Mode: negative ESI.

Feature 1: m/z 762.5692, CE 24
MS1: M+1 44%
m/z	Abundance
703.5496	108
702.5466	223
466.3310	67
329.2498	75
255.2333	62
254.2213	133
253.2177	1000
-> A weak lead: PC O-32:1, C40H80NO7P, [M+HCOO]-. It comes off at 13.8 min.
Fragment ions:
- m/z 702.5466 C39H77NO7P- (loss of C2H4O2)
- m/z 466.3310 C23H49NO6P-
- m/z 329.2498 C22H33O2-
- m/z 255.2333 C16H31O2-
- m/z 253.2177 C16H29O2-

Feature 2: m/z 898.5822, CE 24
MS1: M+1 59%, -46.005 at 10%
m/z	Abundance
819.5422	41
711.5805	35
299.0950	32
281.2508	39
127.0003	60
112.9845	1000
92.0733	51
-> Tentative composition C46H86NNaO12P-. Another ion of the same compound would help confirm this. It comes off at 13.9 min.

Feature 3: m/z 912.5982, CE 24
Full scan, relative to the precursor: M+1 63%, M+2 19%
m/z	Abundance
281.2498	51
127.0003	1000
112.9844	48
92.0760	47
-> Tentative composition C47H88NNaO12P-. Another ion of the same compound would help confirm this. It comes off at 13.9 min.

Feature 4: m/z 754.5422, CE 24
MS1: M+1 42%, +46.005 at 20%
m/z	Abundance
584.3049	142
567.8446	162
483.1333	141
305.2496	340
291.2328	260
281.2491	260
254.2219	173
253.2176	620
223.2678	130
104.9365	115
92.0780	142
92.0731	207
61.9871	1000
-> Tentative composition C42H77NO8P-. It comes off at 13.9 min.

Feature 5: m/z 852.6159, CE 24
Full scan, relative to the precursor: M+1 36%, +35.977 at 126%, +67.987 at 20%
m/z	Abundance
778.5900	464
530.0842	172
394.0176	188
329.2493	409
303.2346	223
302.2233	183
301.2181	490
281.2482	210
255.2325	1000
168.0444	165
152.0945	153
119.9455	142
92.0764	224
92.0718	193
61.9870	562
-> Tentative composition C48H87NO9P-. It comes off at 14.0 min.
Fragment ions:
- m/z 778.5900 C46H83O7P-•
- m/z 329.2493 C22H33O2-
- m/z 301.2181 C20H29O2-
- m/z 281.2482 C18H33O2-
- m/z 255.2325 C16H31O2-
- m/z 168.0444 C4H11NO4P-
- m/z 92.0718 C3H10NO2-

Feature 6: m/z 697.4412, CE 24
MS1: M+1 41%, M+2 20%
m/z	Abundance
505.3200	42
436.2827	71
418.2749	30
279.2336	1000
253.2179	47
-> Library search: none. Candidate ion formulas, none certain: C35H61N4O10- 0.09. It comes off at 14.0 min.

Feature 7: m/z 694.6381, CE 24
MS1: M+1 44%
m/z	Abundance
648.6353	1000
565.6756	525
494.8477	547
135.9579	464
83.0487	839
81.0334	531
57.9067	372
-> Tentative composition C43H84NO5-. It comes off at 14.0 min.

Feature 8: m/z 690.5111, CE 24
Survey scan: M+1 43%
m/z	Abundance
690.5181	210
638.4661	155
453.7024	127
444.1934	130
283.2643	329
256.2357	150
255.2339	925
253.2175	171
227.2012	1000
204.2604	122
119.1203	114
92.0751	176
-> A weak lead: PE 32:0, C37H74NO8P, [M-H]-. It comes off at 14.0 min.
Fragment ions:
- m/z 283.2643 C18H35O2-
- m/z 255.2339 C16H31O2-
- m/z 253.2175 C16H29O2-
- m/z 227.2012 C14H27O2-

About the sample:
Organism: Homo sapiens
Mass spectrometer: Thermo Q Exactive Orbitrap
Strain: THP1
Genotype: IFITM3 overexpression
Material: cultured cells
This injection: chromatography: Reversed phase; ACQUITY UPLC HSS T3 (150 x 2.1mm,1.8um); group: THP1 Oe-IFITM3
Data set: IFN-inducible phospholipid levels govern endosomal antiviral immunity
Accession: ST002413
